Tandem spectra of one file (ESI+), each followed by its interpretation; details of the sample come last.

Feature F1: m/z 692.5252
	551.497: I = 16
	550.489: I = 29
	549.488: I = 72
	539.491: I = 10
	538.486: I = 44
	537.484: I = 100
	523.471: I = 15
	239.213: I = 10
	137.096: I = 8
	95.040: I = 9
Fragment formulas: 549.488 C35H65O4+, 523.471 C33H63O4+. Best ion formula, uncertain: C37H75NO8P+. Eluted at 6.0 min.

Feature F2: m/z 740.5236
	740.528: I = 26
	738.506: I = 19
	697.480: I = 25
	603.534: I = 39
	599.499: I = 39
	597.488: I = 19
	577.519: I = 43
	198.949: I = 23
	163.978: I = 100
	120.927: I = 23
Neutral losses: C2H8NO4P to 599.499. Fragment formulas: 603.534 C39H71O4+, 577.519 C37H69O4+. Best ion formula, uncertain: C41H75NO8P+. Eluted at 6.1 min.

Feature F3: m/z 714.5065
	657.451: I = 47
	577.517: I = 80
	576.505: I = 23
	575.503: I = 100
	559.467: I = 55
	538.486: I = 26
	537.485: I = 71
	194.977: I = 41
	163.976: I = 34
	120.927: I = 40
Likely formula C37H74NO8P ([M+Na]+, ion C37H74NNaO8P+). This scan alone may not settle the call. Eluted at 6.2 min.
Ranked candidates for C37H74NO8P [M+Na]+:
- CCCCCCCCCCCCCCCC(=O)OC(COC(=O)CCCCCCCCCCCCCC)COP(=O)(O)OCCNC, p=10%
- CCCCCCCCCCCCCCCC(=O)OCC(COP(=O)(O)OCCNC)OC(=O)CCCCCCCCCCCCCC, p=10%
- something else, p=80%

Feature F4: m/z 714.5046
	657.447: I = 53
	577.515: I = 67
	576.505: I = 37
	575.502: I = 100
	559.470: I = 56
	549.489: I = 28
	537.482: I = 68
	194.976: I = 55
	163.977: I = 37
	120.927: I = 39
Likely formula C37H74NO8P ([M+Na]+, ion C37H74NNaO8P+). This scan alone may not settle the call. Eluted at 6.2 min.
Ranked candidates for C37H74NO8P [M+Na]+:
- CCCCCCCCCCCCCCCC(=O)OC(COC(=O)CCCCCCCCCCCCCC)COP(=O)(O)OCCNC, p=10%
- CCCCCCCCCCCCCCCC(=O)OCC(COP(=O)(O)OCCNC)OC(=O)CCCCCCCCCCCCCC, p=10%
- something else, p=80%

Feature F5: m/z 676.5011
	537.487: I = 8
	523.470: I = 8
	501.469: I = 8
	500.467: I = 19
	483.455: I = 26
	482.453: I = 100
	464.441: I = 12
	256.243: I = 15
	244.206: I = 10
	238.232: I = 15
Neutral losses: C6H8O6 to 500.467. Main product ions: 537.487 C34H65O4+, 500.467 C30H62NO4+, 482.453 C30H60NO3+, 244.206 C17H26N+. Best ion formula, uncertain: C36H70NO10+. Eluted at 6.3 min.

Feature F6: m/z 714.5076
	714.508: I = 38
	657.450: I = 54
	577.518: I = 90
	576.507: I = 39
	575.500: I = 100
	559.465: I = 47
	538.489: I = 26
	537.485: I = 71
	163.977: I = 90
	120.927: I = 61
Likely formula C37H74NO8P ([M+Na]+, ion C37H74NNaO8P+). This scan alone may not settle the call. Eluted at 6.3 min.
Ranked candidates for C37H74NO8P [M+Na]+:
- CCCCCCCCCCCCCCCC(=O)OC(COC(=O)CCCCCCCCCCCCCC)COP(=O)(O)OCCNC, p=10%
- CCCCCCCCCCCCCCCC(=O)OCC(COP(=O)(O)OCCNC)OC(=O)CCCCCCCCCCCCCC, p=10%
- something else, p=80%

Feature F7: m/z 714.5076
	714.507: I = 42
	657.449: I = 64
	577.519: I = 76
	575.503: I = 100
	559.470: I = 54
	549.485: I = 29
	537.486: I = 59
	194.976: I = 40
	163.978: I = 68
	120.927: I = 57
Likely formula C37H74NO8P ([M+Na]+, ion C37H74NNaO8P+). This scan alone may not settle the call. Eluted at 6.4 min.
Ranked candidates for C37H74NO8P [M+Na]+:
- CCCCCCCCCCCCCCCC(=O)OC(COC(=O)CCCCCCCCCCCCCC)COP(=O)(O)OCCNC, p=9%
- CCCCCCCCCCCCCCCC(=O)OCC(COP(=O)(O)OCCNC)OC(=O)CCCCCCCCCCCCCC, p=9%
- something else, p=82%

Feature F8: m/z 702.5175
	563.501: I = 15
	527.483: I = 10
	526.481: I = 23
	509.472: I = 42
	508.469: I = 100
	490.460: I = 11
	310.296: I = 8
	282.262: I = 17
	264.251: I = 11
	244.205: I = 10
Neutral losses: C6H8O6 to 526.481. Assigned ions: 563.501 C36H67O4+, 526.481 C32H64NO4+, 508.469 C32H62NO3+. Best ion formula, uncertain: C38H72NO10+. Eluted at 6.4 min.

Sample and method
Sample origin: Xenorhabdus hominickii
Mass spectrometer: impact HD
Study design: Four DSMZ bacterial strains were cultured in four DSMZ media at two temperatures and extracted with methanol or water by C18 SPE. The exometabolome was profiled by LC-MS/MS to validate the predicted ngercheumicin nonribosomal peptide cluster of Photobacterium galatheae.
Strain: DSM 17903
Extract: water
Medium: DSMZ medium 830
Setting: growth temperature 28 C
Data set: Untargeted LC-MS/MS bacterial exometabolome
